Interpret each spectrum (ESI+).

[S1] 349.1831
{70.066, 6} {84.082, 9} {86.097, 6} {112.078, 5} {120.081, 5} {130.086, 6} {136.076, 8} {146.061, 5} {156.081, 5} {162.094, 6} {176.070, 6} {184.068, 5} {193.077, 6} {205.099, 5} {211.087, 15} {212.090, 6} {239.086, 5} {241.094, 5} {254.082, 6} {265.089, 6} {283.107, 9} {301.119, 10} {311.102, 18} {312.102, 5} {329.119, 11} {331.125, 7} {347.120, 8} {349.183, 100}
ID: Fragments with one fitting formula: 120.081 C8H10N+, 86.097 C5H12N+, 84.082 C5H10N+, 70.066 C4H8N+. Eluted at 204 s.

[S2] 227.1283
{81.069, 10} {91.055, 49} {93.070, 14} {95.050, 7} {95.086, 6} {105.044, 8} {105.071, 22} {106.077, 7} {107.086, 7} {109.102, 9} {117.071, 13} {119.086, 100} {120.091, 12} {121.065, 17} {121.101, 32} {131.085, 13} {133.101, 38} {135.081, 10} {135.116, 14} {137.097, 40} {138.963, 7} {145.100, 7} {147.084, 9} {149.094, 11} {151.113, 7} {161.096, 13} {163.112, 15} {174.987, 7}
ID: Likely formula C12H18O4 ([M+H]+, ion C12H19O4+). Eluted at 222 s.
Peak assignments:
  163.112: C11H15O+ (CH2O2 + H2O lost)
  161.096: C11H13O+ (CH6O3 lost)
  137.097: C9H13O+ (C3H6O3 lost)
  135.081: C9H11O+ (C3H8O3 lost)
  133.101: C10H13+ (C2H6O4 lost)
  131.085: C10H11+ (C2H8O4 lost)
  121.101: C9H13+
  121.065: C8H9O+
  119.086: C9H11+
  117.071: C9H9+
  109.102: C8H13+
  107.086: C8H11+
  105.071: C8H9+
  95.086: C7H11+
  95.050: C6H7O+
  93.070: C7H9+
  91.055: C7H7+

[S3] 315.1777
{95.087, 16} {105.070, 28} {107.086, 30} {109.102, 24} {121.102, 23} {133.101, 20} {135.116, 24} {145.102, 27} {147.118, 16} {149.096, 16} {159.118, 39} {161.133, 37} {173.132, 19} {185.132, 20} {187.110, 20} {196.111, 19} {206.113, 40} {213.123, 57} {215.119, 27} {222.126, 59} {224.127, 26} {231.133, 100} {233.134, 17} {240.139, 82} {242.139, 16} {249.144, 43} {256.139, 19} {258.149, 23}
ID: Neutral losses: C6H12O6 to 135.116. Fragments with one fitting formula: 161.133 C12H17+, 159.118 C12H15+, 147.118 C11H15+, 145.102 C11H13+, 133.101 C10H13+, 121.102 C9H13+, 109.102 C8H13+, 107.086 C8H11+, 105.070 C8H9+, 95.087 C7H11+. Eluted at 355 s.

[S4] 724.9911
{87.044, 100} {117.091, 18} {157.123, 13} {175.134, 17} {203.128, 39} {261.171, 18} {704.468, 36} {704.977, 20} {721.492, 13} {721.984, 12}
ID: Fragments with one fitting formula: 157.123 C9H17O2+, 87.044 C4H7O2+. Eluted at 582 s.

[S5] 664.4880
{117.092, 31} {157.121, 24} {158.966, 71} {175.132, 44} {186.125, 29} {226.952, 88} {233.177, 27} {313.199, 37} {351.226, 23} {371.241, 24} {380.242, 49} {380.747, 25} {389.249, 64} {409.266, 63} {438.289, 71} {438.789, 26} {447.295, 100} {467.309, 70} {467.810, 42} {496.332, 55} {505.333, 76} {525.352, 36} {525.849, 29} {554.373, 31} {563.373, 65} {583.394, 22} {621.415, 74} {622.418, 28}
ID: Fragments with one fitting formula: 117.092 C6H13O2+. Eluted at 683 s.

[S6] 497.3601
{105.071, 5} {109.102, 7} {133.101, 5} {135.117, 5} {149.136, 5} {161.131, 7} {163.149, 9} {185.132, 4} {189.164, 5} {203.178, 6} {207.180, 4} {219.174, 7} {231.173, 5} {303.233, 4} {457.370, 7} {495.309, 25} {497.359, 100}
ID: Tentative composition C30H50NaO4+. Eluted at 406 s.
Peak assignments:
  497.359: C30H50NaO4+ precursor
  457.370: C30H49O3+ (HNaO lost)
  303.233: C20H31O2+
  231.173: C14H24NaO+
  219.174: C15H23O+
  189.164: C14H21+
  163.149: C12H19+
  135.117: C10H15+
  133.101: C10H13+
  109.102: C8H13+
  105.071: C8H9+

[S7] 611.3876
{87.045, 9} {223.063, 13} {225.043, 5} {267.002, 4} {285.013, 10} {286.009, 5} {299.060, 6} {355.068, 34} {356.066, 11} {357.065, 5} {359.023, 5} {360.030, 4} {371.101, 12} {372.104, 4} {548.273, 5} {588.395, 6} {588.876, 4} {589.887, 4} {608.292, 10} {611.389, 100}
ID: Likely siloxane background ion. Eluted at 557 s.

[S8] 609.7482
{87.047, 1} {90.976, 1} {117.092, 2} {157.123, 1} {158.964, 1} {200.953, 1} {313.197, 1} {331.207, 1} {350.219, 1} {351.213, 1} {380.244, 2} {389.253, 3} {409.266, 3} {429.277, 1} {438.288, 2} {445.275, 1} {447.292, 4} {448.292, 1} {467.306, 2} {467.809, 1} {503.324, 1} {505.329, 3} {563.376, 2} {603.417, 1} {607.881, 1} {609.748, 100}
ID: Fragments with one fitting formula: 157.123 C9H17O2+, 117.092 C6H13O2+. Eluted at 633 s.

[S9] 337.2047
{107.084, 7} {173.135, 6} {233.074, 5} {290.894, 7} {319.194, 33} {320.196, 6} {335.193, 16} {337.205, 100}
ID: Tentative composition C19H30ClN2O+. This scan alone may not settle the call. Eluted at 422 s.

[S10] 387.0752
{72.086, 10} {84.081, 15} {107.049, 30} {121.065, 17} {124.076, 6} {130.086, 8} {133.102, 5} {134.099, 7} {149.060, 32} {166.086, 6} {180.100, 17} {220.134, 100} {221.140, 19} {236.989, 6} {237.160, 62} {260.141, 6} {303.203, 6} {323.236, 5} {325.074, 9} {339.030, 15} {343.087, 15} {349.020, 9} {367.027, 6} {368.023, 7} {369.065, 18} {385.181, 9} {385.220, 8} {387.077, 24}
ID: Neutral losses: H2O to 369.065, CO2 to 343.087. Fragments with one fitting formula: 133.102 C10H13+, 84.081 C5H10N+. Eluted at 252 s.

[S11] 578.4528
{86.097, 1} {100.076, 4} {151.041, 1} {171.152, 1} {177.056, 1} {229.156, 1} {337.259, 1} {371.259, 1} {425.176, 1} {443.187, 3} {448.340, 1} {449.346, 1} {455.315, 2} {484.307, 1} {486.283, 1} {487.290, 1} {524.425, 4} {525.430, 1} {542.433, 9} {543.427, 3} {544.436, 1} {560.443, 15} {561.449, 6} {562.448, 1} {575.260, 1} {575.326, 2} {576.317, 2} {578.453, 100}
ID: Likely formula C33H59N3O5 ([M+H]+, ion C33H60N3O5+). Eluted at 291 s.
Peak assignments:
  578.453: C33H60N3O5+ precursor
  560.443: C33H58N3O4+ (H2O lost)
  542.433: C33H56N3O3+ (2 H2O lost)
  524.425: C33H54N3O2+ (3 H2O lost)
  449.346: C31H45O2+
  229.156: C11H21N2O3+
  177.056: C10H9O3+
  100.076: C5H10NO+
  86.097: C5H12N+
Possible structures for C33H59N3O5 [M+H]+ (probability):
  22% CC(=O)NCCCCNCCCNC(=O)CCC(C)C1CCC2C3C(O)C(O)C4CC(O)CCC4(C)C3CCC12C
  78% not listed

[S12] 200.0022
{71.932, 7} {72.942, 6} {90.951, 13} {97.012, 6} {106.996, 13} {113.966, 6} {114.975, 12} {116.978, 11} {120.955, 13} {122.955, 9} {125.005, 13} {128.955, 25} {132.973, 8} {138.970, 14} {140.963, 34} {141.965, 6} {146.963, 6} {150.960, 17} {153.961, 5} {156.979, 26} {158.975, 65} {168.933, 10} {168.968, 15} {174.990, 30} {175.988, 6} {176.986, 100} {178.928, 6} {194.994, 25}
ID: Likely inorganic or metal-containing ion. Eluted at 751 s.

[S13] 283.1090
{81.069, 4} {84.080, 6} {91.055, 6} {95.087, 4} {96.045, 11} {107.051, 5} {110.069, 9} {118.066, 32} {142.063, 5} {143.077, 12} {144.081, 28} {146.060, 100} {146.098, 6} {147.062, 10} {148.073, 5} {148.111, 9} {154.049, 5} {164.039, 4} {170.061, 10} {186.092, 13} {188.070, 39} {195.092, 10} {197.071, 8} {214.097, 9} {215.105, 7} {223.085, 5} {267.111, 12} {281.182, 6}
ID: Fragments with one fitting formula: 144.081 C10H10N+, 118.066 C8H8N+, 96.045 C5H6NO+, 91.055 C7H7+, 84.080 C5H10N+. Ranked ion formulas (unconfirmed): C16H15N2O3+ (65% of fragment height). Eluted at 207 s.

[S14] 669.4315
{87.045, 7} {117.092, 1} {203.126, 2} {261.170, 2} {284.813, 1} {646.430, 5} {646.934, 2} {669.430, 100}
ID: Fragments with one fitting formula: 117.092 C6H13O2+, 87.045 C4H7O2+. Eluted at 569 s.

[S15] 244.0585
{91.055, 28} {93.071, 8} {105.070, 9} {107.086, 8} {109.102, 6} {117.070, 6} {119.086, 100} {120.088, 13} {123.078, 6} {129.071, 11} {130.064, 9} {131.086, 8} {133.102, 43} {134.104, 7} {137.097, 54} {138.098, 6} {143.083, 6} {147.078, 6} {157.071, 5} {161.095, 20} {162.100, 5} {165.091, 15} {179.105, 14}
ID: Composition C11H11NNaO4+; not identified further. This ion alone may not settle the call. Some main peaks are unassigned, so the spectrum may be mixed. Eluted at 226 s.

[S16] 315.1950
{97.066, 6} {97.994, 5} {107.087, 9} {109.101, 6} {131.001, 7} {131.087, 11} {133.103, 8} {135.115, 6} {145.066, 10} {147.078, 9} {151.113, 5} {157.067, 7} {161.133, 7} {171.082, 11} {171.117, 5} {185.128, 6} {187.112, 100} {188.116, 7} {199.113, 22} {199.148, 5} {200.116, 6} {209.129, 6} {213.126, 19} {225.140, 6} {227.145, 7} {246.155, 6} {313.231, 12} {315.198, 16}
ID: Tentative composition C20H27O3+. This scan alone may not settle the call. Eluted at 401 s.
Peak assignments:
  315.198: C20H27O3+ precursor
  227.145: C16H19O+ (C4H8O2 lost)
  199.148: C15H19+
  199.113: C14H15O+
  187.112: C13H15O+
  171.117: C13H15+
  171.082: C12H11O+
  161.133: C12H17+
  151.113: C10H15O+
  145.066: C10H9O+
  109.101: C8H13+
  97.066: C6H9O+
Possible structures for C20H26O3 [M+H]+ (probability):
  17% CC(C)c1ccc2c(c1)C(=O)CC1C(C)(C(=O)O)CCCC21C
  83% not listed

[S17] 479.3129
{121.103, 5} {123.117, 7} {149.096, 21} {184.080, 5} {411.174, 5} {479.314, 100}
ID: Tentative composition C29H44NaO4+. This ion alone may not settle the call. Eluted at 402 s.
Peak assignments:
  479.314: C29H44NaO4+ precursor
  149.096: C10H13O+
  123.117: C9H15+
  121.103: C9H13+

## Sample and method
Source: Mus musculus
Instrument: maXis
Study design: Mouse samples analysed by C18 reversed-phase LC-MS/MS in 96-well plate format as part of a SEED project.
Preparation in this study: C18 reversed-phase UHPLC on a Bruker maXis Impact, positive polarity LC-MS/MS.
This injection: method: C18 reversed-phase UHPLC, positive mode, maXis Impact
Data set: SEED - select analysis files
Tags: SEED
